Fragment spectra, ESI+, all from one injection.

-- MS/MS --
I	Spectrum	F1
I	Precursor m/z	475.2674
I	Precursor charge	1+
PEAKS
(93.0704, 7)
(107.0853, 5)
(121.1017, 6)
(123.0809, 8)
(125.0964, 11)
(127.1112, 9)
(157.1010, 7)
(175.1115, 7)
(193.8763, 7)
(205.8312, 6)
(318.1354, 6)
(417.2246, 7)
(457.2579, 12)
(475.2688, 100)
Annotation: Tentative composition C25H40NaO7+. Confidence 0.57. RT = 4.0 min.
Peak assignments: m/z 93.0704 C7H9+; m/z 107.0853 C8H11+; m/z 121.1017 C9H13+; m/z 123.0809 C8H11O+; m/z 125.0964 C8H13O+; m/z 127.1112 C8H15O+; m/z 157.1010 C12H13+; m/z 175.1115 C12H15O+; m/z 417.2246 C22H34NaO6+; m/z 457.2579 C25H38NaO6+; m/z 475.2688 C25H40NaO7+ (precursor)

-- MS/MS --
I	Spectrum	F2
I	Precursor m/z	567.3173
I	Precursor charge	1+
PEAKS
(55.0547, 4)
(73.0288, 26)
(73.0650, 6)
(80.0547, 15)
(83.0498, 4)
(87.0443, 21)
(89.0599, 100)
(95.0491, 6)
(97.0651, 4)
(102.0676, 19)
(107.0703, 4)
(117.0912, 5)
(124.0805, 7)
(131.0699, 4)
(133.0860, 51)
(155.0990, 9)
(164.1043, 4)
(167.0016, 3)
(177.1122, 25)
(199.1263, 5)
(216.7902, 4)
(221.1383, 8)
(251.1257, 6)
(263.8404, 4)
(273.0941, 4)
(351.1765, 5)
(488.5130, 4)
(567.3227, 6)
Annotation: Tentative composition C25H52NaO10S+. The call may need more than this one scan. Confidence 0.53. RT = 3.5 min.
Possible structures for C25H52O10S [M+Na]+ (probability): CCCCCCCCCCCCCOCCOCCOCCOCCOCCOCCOS(=O)(=O)O 28%; none of these 72%
Peak assignments: m/z 73.0288 C3H5O2+; m/z 73.0650 C4H9O+; m/z 87.0443 C4H7O2+; m/z 89.0599 C4H9O2+; m/z 95.0491 C6H7O+; m/z 107.0703 C4H11O3+; m/z 117.0912 C6H13O2+; m/z 131.0699 C6H11O3+; m/z 133.0860 C6H13O3+; m/z 177.1122 C8H17O4+; m/z 221.1383 C10H21O5+; m/z 567.3227 C25H52NaO10S+ (precursor)

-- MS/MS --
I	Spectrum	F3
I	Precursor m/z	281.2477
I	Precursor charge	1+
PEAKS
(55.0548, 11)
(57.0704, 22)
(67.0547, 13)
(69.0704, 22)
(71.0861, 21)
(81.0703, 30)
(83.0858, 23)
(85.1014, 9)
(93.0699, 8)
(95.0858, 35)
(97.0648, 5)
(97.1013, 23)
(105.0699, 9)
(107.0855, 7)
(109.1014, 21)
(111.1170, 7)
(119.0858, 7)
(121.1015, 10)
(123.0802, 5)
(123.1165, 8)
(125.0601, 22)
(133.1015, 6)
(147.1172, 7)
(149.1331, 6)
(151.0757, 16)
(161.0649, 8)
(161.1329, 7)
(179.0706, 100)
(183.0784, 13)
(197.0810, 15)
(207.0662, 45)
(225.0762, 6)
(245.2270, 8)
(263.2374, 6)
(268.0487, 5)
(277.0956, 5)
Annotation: The ion is C18H33O2+. Confidence 0.99. RT = 6.0 min.
Peak assignments: m/z 55.0548 C4H7+; m/z 57.0704 C4H9+; m/z 67.0547 C5H7+; m/z 69.0704 C5H9+; m/z 71.0861 C5H11+; m/z 81.0703 C6H9+; m/z 83.0858 C6H11+; m/z 85.1014 C6H13+; m/z 93.0699 C7H9+; m/z 95.0858 C7H11+; m/z 97.0648 C6H9O+; m/z 97.1013 C7H13+; m/z 105.0699 C8H9+; m/z 107.0855 C8H11+; m/z 109.1014 C8H13+; m/z 111.1170 C8H15+; m/z 119.0858 C9H11+; m/z 121.1015 C9H13+; m/z 123.0802 C8H11O+; m/z 123.1165 C9H15+; m/z 125.0601 C7H9O2+; m/z 133.1015 C10H13+; m/z 147.1172 C11H15+; m/z 149.1331 C11H17+; m/z 245.2270 C18H29+; m/z 263.2374 C18H31O+

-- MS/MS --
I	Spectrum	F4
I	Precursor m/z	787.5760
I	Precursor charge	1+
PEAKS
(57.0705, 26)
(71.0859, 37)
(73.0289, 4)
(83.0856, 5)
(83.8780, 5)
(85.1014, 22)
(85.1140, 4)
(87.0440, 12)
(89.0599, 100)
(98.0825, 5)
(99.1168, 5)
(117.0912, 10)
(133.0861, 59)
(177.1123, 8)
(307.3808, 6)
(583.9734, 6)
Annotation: Tentatively CCCCCCCCCCCCCCOCCOCCOCCOCCOCCOCCOCCOCCOCCOCCOCCOCCOCCO or a related isomer (C40H82O14, [M+H]+). Confidence 0.52. RT = 5.9 min.
Possible structures for C40H82O14 [M+H]+ (probability): CCCCCCCCCCCCCCOCCOCCOCCOCCOCCOCCOCCOCCOCCOCCOCCOCCOCCO 41%; none of these 59%
Peak assignments: m/z 57.0705 C4H9+; m/z 71.0859 C5H11+; m/z 83.0856 C6H11+; m/z 85.1014 C6H13+; m/z 87.0440 C4H7O2+; m/z 89.0599 C4H9O2+; m/z 99.1168 C7H15+; m/z 117.0912 C6H13O2+; m/z 133.0861 C6H13O3+; m/z 177.1123 C8H17O4+

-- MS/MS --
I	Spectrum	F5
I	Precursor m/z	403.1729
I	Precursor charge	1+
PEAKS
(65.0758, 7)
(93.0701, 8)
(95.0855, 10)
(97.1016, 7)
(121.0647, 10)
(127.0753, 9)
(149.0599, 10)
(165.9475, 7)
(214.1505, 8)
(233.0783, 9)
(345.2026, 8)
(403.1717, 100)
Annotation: Tentative composition C20H28NaO7+. Confidence 0.71. RT = 3.8 min.
Possible structures for C20H28O7 [M+Na]+ (probability): Deacetylisovaltrate, CC(C)CC(=O)OCC1=COC(OC(=O)CC(C)C)C2C1=CC(O)C21CO1 10%; none of these 90%
Peak assignments: m/z 93.0701 C7H9+; m/z 95.0855 C7H11+; m/z 97.1016 C7H13+; m/z 121.0647 C8H9O+; m/z 127.0753 C7H11O2+; m/z 149.0599 C9H9O2+; m/z 233.0783 C11H14NaO4+; m/z 403.1717 C20H28NaO7+ (precursor)

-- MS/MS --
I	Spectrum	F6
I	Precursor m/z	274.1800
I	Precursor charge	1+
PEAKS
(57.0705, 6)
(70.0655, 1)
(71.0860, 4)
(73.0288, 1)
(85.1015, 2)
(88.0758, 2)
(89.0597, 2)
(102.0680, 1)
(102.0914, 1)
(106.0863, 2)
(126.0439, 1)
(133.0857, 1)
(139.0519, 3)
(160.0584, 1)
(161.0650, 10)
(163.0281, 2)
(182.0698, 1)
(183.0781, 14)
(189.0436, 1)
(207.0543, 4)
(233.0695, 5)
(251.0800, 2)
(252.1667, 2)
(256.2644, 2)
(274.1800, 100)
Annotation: Fragments with one fitting formula: 102.0914 C5H12NO+, 89.0597 C4H9O2+, 88.0758 C4H10NO+, 85.1015 C6H13+, 73.0288 C3H5O2+, 71.0860 C5H11+, 70.0655 C4H8N+. Possible markers: 89.0597 (polyethylene glycol unit). RT = 5.9 min

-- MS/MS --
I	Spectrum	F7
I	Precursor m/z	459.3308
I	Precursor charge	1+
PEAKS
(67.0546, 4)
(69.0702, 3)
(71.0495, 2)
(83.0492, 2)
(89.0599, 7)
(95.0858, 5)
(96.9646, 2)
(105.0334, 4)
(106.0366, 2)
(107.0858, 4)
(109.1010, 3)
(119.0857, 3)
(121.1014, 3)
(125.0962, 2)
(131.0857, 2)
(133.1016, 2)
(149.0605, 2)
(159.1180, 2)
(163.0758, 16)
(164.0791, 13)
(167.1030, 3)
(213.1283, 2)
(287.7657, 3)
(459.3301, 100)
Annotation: Fragments with one fitting formula: 133.1016 C10H13+, 131.0857 C10H11+, 125.0962 C8H13O+, 121.1014 C9H13+, 119.0857 C9H11+, 109.1010 C8H13+, 107.0858 C8H11+, 95.0858 C7H11+, 89.0599 C4H9O2+, 83.0492 C5H7O+, 71.0495 C4H7O+, 69.0702 C5H9+, 67.0546 C5H7+. Possible markers: 89.0599 (polyethylene glycol unit). RT = 4.4 min

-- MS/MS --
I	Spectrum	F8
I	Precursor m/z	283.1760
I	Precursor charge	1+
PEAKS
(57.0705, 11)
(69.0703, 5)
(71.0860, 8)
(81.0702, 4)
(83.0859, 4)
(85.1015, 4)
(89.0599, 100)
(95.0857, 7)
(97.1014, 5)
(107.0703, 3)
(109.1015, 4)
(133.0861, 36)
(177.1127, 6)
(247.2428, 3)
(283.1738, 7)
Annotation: Likely Hexaethylene glycol, OCCOCCOCCOCCOCCOCCO (C12H26O7, [M+H]+). Confidence 0.90. RT = 5.9 min.
Possible structures for C12H26O7 [M+H]+ (probability): Hexaethylene glycol, OCCOCCOCCOCCOCCOCCO 90%; none of these 10%
Peak assignments: m/z 57.0705 C4H9+; m/z 69.0703 C5H9+; m/z 71.0860 C5H11+; m/z 81.0702 C6H9+; m/z 83.0859 C6H11+; m/z 89.0599 C4H9O2+ (piece *CCOCCO); m/z 95.0857 C7H11+; m/z 97.1014 C7H13+; m/z 133.0861 C6H13O3+ (piece *CCOCCOCCO); m/z 177.1127 C8H17O4+ (piece *CCOCCOCCOCCO); m/z 283.1738 C12H27O7+ (precursor)

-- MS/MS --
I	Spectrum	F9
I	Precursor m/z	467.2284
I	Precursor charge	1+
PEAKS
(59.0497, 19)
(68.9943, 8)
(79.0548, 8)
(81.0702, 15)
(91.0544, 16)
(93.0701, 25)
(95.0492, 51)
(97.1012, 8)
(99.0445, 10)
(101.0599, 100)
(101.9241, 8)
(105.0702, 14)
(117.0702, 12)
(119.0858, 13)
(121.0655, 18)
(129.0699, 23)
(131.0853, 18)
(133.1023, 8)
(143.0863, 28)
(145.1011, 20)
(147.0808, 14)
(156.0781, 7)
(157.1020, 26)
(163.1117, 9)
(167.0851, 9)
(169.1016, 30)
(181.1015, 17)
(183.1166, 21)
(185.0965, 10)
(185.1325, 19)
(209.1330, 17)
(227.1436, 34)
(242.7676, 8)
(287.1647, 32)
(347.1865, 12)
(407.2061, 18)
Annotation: Ion C24H35O9+, likely [M+H]+ of C24H34O9; structure open. Confidence 0.73. RT = 4.3 min.
Peak assignments: m/z 59.0497 C3H7O+; m/z 79.0548 C6H7+; m/z 81.0702 C6H9+; m/z 91.0544 C7H7+; m/z 93.0701 C7H9+; m/z 95.0492 C6H7O+; m/z 97.1012 C7H13+; m/z 99.0445 C5H7O2+; m/z 101.0599 C5H9O2+; m/z 105.0702 C8H9+; m/z 117.0702 C9H9+; m/z 119.0858 C9H11+; m/z 121.0655 C8H9O+; m/z 129.0699 C10H9+; m/z 131.0853 C10H11+; m/z 133.1023 C10H13+; m/z 143.0863 C11H11+; m/z 145.1011 C11H13+; m/z 147.0808 C10H11O+; m/z 157.1020 C12H13+; m/z 163.1117 C11H15O+; m/z 167.0851 C13H11+; m/z 169.1016 C13H13+; m/z 181.1015 C14H13+; m/z 183.1166 C14H15+; m/z 185.0965 C13H13O+; m/z 185.1325 C14H17+; m/z 209.1330 C16H17+; m/z 227.1436 C16H19O+; m/z 287.1647 C18H23O3+; m/z 347.1865 C20H27O5+; m/z 407.2061 C22H31O7+

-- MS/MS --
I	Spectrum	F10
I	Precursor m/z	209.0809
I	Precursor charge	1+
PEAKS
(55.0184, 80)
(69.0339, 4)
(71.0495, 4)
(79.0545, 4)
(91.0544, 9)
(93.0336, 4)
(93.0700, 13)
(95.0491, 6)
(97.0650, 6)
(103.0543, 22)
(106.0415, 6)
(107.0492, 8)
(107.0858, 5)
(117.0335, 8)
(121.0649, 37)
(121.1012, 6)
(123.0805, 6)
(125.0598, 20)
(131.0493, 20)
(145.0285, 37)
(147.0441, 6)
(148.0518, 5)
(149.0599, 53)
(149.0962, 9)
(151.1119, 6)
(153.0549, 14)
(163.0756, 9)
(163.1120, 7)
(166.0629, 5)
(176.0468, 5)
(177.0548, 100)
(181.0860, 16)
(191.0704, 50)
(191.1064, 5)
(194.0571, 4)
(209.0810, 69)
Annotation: Likely Sinapaldehyde, COc1cc(C=CC=O)cc(OC)c1O (C11H12O4, [M+H]+). Likely class: Phenols. Confidence 0.84. RT = 2.9 min.
Possible structures for C11H12O4 [M+H]+ (probability): Sinapaldehyde, COc1cc(C=CC=O)cc(OC)c1O 84%; none of these 16%
Peak assignments: m/z 55.0184 C3H3O+; m/z 69.0339 C4H5O+; m/z 71.0495 C4H7O+; m/z 79.0545 C6H7+; m/z 91.0544 C7H7+ benzyl/tropylium; m/z 93.0700 C7H9+; m/z 95.0491 C6H7O+; m/z 97.0650 C6H9O+; m/z 103.0543 C8H7+; m/z 107.0492 C7H7O+; m/z 107.0858 C8H11+; m/z 117.0335 C8H5O+; m/z 121.0649 C8H9O+; m/z 121.1012 C9H13+; m/z 123.0805 C8H11O+; m/z 125.0598 C7H9O2+; m/z 131.0493 C9H7O+; m/z 145.0285 C9H5O2+; m/z 147.0441 C9H7O2+ coumaroyl acylium; m/z 149.0599 C9H9O2+; m/z 153.0549 C8H9O3+ (piece *c1cc(OC)c(O)c(OC)c1); m/z 163.0756 C10H11O2+; m/z 177.0548 C10H9O3+ feruloyl acylium; m/z 181.0860 C10H13O3+; m/z 191.0704 C11H11O3+; m/z 209.0810 C11H13O4+ (precursor)

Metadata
Source: Homo sapiens
MS platform: Q Exactive
Run details: material: skin swab; treatment: bacteriophage therapy with antibiotics; extract: ethanol-water (1:1); time: day 24; clinical group: Staphylococcus aureus device infection; method: C18 reverse phase, positive ESI, Q Exactive
Title: Bacteriophage
Tags: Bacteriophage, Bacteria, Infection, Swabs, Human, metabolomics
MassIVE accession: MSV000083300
